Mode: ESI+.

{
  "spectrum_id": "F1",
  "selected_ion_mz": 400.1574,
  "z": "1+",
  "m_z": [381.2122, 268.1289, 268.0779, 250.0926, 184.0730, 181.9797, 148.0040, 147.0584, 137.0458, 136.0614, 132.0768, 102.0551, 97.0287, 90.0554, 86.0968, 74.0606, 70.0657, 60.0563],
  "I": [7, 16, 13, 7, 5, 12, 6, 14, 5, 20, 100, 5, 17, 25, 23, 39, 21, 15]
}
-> Low-mass fragments fit 97.0287 C5H5O2+, 90.0554 C3H8NO2+, 86.0968 C5H12N+, 74.0606 C3H8NO+, 70.0657 C4H8N+. Eluted at 0.6 min.

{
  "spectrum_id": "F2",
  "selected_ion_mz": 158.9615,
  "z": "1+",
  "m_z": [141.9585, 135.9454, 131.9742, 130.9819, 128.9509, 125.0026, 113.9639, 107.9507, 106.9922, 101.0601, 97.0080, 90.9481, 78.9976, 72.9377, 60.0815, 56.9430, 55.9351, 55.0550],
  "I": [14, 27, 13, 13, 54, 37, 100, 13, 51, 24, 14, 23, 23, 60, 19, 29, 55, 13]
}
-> Likely inorganic or metal-containing ion. Estimated probability 0.80. Eluted at 0.6 min.

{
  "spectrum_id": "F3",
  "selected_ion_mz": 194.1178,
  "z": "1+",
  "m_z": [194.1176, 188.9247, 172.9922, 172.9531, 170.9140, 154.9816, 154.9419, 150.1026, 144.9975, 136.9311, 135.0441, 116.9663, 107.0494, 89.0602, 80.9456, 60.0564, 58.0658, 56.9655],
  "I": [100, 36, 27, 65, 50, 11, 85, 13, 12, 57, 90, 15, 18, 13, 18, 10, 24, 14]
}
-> Likely formula C11H15NO2 ([M+H]+, ion C11H16NO2+). Much of the strong signal is not assigned to this ion. Eluted at 0.6 min.

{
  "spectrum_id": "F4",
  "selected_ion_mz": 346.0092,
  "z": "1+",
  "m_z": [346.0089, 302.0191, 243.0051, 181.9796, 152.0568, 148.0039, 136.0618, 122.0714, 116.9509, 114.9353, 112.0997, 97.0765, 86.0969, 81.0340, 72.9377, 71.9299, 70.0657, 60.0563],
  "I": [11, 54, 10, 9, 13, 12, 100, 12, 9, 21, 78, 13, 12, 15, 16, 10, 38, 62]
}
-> Low-mass fragments fit 122.0714 C6H8N3+, 97.0765 C5H9N2+, 86.0969 C5H12N+, 81.0340 C5H5O+, 70.0657 C4H8N+. Eluted at 0.6 min.

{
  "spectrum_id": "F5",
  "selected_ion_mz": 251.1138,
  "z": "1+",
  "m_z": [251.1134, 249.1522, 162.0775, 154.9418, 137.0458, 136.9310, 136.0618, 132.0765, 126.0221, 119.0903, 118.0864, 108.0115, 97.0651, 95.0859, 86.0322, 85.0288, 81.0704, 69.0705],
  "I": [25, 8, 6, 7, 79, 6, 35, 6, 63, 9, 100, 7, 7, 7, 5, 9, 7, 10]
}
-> Tentative composition C11H15N4O3+. Estimated probability 0.50. Eluted at 0.6 min.
Structure candidates for C11H14N4O3 [M+H]+, most likely first: Aristeromycin M, CC1CC(n2cnc3c(=O)[nH]cnc32)C(O)C1O 10% | O=c1[nH]cnc2c1ncn2C1CC(CO)C1CO 3% | none of these 87%
Annotated peaks: 251.1134 precursor | 137.0458 C5H5N4O+ | 132.0765 C4H10N3O2+ | 118.0864 C5H12NO2+ | 97.0651 C6H9O+ | 95.0859 C7H11+ | 85.0288 C4H5O2+ | 81.0704 C6H9+ | 69.0705 C5H9+

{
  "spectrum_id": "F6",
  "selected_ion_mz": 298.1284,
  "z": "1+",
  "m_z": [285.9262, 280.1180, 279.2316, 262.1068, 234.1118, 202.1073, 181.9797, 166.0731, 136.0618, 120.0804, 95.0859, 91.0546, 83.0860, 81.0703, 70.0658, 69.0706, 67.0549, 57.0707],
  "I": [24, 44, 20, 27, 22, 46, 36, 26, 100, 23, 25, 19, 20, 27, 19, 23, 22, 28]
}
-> Likely formula C14H19NO6 ([M+H]+, ion C14H20NO6+). A better scan would help confirm this. Estimated probability 0.90. Eluted at 0.6 min.
Structure candidates for C14H19NO6 [M+H]+, most likely first: O=C(O)C(Cc1ccccc1)NCC(=O)C(O)C(O)CO 16% | O=C(O)C(Cc1ccccc1)NCC1(O)OCC(O)C1O 12% | none of these 72%
Annotated peaks: 280.1180 C14H18NO5+ loss of H2O | 202.1073 C9H16NO4+ loss of C5H4O2 | 136.0618 C4H10NO4+ | 120.0804 C8H10N+ | 95.0859 C7H11+ | 91.0546 C7H7+ | 83.0860 C6H11+ | 81.0703 C6H9+ | 70.0658 C4H8N+ | 69.0706 C5H9+ | 67.0549 C5H7+ | 57.0707 C4H9+

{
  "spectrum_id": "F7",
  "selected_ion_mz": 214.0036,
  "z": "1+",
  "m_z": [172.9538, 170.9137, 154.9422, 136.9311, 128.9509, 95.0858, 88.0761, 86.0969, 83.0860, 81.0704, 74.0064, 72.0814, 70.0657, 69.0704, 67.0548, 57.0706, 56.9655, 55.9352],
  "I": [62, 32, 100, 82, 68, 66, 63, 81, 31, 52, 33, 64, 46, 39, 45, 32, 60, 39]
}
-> No confident match or formula. Eluted at 0.6 min.

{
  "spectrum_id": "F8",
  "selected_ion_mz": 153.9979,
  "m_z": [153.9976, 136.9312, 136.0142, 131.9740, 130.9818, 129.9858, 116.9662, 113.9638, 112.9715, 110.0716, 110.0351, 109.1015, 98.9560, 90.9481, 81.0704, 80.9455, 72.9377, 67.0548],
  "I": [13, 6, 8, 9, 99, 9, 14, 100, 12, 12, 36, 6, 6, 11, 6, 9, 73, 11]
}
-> Likely inorganic or metal-containing ion. A better scan would help confirm this. Estimated probability 0.78. Eluted at 0.6 min.

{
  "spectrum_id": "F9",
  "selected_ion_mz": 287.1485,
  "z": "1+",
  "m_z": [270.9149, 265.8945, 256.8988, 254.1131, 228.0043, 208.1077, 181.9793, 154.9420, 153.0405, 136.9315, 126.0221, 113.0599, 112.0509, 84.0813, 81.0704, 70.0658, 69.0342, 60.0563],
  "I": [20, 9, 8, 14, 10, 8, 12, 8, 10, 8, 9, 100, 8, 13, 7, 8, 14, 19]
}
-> Low-mass fragments fit 113.0599 C6H9O2+, 112.0509 C4H6N3O+, 84.0813 C5H10N+, 81.0704 C6H9+, 70.0658 C4H8N+, 69.0342 C4H5O+. Eluted at 0.6 min.

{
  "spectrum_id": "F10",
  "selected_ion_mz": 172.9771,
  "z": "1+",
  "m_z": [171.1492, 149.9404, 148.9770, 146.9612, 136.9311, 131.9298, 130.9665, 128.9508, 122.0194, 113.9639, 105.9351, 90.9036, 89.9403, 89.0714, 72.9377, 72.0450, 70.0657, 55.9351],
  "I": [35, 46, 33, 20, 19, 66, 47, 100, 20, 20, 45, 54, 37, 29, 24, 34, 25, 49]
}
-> Likely inorganic or metal-containing ion. Estimated probability 0.80. Eluted at 0.6 min.

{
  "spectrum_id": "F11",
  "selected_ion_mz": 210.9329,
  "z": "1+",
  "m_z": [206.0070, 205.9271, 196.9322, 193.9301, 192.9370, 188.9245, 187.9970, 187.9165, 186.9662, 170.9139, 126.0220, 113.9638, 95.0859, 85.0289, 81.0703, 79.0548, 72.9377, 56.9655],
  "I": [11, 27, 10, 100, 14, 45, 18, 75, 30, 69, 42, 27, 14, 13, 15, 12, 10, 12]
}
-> No annotation. Eluted at 0.6 min.

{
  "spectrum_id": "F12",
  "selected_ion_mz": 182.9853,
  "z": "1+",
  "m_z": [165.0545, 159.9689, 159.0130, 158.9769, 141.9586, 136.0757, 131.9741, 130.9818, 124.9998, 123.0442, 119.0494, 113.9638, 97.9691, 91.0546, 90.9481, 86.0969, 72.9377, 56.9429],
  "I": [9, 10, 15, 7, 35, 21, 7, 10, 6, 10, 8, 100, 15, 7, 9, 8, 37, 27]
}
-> Likely inorganic or metal-containing ion. Estimated probability 0.80. Eluted at 0.6 min.

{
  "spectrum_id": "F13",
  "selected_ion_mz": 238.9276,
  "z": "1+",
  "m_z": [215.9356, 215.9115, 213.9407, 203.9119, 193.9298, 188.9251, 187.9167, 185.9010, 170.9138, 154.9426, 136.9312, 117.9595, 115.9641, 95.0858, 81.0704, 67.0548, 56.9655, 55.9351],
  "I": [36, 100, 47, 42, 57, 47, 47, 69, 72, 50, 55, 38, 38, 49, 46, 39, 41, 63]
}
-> Likely inorganic or metal-containing ion. A better scan would help confirm this. Estimated probability 0.78. Eluted at 0.6 min.

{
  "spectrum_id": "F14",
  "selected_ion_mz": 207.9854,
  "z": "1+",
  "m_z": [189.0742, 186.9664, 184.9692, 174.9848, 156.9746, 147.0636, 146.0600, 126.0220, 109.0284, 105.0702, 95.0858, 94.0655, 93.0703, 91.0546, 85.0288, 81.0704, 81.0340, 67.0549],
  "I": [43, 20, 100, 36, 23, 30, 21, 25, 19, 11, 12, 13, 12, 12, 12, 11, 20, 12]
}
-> Likely inorganic or metal-containing ion. A better scan would help confirm this. Estimated probability 0.78. Eluted at 0.6 min.

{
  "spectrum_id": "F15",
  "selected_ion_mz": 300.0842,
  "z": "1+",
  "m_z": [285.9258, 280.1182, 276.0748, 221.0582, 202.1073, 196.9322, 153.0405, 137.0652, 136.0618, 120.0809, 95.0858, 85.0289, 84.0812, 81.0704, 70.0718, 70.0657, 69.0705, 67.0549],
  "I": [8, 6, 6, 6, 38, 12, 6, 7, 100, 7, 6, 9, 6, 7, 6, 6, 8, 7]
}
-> Likely formula C9H18NO8P ([M+H]+, ion C9H19NO8P+). A better scan would help confirm this. Estimated probability 0.86. Eluted at 0.7 min.
Structure candidates for C9H18NO8P [M+H]+, most likely first: Phosphopantothenic acid, CC(C)(COP(=O)(O)O)C(O)C(=O)NCCC(=O)O 37% | none of these 63%
Annotated peaks: 221.0582 C8H14O5P+ loss of CH5NO3 | 202.1073 C9H16NO4+ loss of H3PO4 | 136.0618 C4H10NO4+ | 120.0809 C8H10N+ | 95.0858 C7H11+ | 85.0289 C4H5O2+ | 84.0812 C5H10N+ | 81.0704 C6H9+ | 70.0657 C4H8N+ | 69.0705 C5H9+ | 67.0549 C5H7+

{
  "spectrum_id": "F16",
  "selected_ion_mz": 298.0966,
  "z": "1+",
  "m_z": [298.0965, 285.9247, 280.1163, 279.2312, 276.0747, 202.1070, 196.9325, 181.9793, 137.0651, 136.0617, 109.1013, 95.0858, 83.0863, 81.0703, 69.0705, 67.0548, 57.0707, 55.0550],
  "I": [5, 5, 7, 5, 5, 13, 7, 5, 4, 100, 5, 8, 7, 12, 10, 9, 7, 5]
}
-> [M+H]+ of C11H15N5O3S, probably 5'-methylthioadenosine, CSCC1OC(n2cnc3c(N)ncnc32)C(O)C1O. Class: 5'-deoxyribonucleosides. Estimated probability 0.75. Eluted at 0.7 min.
Structure candidates for C11H15N5O3S [M+H]+, most likely first: 5'-methylthioadenosine, CSCC1OC(n2cnc3c(N)ncnc32)C(O)C1O 75% | none of these 25%
Annotated peaks: 298.0965 precursor | 136.0617 C5H6N5+ protonated adenine | 109.1013 C8H13+ | 95.0858 C7H11+ | 83.0863 C6H11+ | 81.0703 C6H9+ | 69.0705 C5H9+ | 67.0548 C5H7+ | 57.0707 C4H9+ | 55.0550 C4H7+

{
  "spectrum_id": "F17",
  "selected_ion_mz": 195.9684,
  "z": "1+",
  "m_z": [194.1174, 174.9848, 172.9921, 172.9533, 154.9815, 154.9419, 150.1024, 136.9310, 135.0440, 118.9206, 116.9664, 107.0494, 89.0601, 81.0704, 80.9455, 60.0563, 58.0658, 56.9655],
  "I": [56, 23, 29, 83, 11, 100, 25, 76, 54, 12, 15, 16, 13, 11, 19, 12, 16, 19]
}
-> Likely metal adduct ion. Estimated probability 0.55. Eluted at 0.7 min.

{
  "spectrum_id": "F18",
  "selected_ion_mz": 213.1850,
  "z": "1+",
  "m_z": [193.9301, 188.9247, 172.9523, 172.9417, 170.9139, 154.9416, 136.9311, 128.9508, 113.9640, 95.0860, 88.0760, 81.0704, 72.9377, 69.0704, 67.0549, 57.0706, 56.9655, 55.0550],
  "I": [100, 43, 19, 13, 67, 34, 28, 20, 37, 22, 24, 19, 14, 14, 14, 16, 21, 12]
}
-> Low-mass fragments fit 95.0860 C7H11+, 81.0704 C6H9+, 69.0704 C5H9+, 67.0549 C5H7+, 57.0706 C4H9+, 55.0550 C4H7+. Eluted at 0.7 min.

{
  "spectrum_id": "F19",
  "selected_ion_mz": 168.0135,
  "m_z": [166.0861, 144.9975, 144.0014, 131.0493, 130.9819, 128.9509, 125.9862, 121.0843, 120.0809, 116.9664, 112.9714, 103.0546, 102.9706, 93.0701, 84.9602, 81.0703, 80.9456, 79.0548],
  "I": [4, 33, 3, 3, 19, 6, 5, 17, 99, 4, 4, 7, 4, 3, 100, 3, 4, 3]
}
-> Unassigned. Eluted at 0.7 min.

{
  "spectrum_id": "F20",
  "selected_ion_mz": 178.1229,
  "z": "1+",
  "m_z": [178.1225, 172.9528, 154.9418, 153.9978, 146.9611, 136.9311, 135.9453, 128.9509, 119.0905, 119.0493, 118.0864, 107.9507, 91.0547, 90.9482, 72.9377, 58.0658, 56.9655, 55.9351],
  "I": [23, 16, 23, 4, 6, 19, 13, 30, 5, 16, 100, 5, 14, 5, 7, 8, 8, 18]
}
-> Composition C11H16NO+; not identified further. A better scan would help confirm this. Much of the strong signal is not assigned to this ion. Eluted at 0.7 min.

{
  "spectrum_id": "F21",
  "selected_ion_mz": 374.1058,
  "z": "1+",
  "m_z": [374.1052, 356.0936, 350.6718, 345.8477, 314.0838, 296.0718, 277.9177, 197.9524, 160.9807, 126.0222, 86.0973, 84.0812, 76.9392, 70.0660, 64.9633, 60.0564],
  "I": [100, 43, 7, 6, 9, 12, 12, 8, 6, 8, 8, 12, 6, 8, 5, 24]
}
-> Composition C13H21NNaO10+; not identified further. A better scan would help confirm this. Eluted at 0.8 min.

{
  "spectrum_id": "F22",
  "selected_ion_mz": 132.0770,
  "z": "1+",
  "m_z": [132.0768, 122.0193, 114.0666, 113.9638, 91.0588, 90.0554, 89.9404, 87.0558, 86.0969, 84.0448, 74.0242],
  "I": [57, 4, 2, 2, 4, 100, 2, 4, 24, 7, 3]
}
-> [M+H]+ of C4H9N3O2, probably Creatine, CN(CC(=O)O)C(=N)N. Class: Carboxylic acids and derivatives. Estimated probability 0.88. Eluted at 0.8 min.
Structure candidates for C4H9N3O2 [M+H]+, most likely first: Creatine, CN(CC(=O)O)C(=N)N 88% | none of these 12%
Annotated peaks: 132.0768 precursor | 90.0554 C3H8NO2+ loss of CH2N2 | 87.0558 C3H7N2O+ loss of CH3NO

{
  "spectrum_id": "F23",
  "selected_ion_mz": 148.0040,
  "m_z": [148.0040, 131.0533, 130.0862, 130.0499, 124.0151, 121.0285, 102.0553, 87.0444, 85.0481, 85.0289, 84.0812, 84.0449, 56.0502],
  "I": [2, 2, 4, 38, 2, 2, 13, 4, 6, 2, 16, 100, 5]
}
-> Composition C2H7NNaO3S+; not identified further. This ion alone may not settle the call. Much of the strong signal is not assigned to this ion. Eluted at 0.8 min.

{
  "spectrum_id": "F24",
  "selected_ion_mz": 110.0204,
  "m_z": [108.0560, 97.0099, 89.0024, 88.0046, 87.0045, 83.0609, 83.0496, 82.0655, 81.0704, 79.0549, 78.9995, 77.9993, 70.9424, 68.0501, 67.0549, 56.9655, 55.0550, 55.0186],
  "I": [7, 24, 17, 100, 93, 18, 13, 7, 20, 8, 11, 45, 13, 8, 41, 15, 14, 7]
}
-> Low-mass fragments fit 55.0186 C3H3O+. Eluted at 0.8 min.

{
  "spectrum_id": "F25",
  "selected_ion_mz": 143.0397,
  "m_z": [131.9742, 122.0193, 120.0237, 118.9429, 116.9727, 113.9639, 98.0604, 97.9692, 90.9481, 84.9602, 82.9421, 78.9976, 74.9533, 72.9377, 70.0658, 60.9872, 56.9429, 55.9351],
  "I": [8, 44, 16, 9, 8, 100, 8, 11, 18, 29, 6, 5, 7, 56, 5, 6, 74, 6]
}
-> Low-mass fragments fit 98.0604 C5H8NO+, 70.0658 C4H8N+. Eluted at 0.8 min.

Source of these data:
Organism or sample type: Mus musculus
Mass spectrometer: Q Exactive
Latitude and longitude as deposited: 35.19 N, 97.44 W
Method: C8 column, positive mode, Q Exactive
Material: heart slices
Extract: methanol-water (1:1)
Dataset: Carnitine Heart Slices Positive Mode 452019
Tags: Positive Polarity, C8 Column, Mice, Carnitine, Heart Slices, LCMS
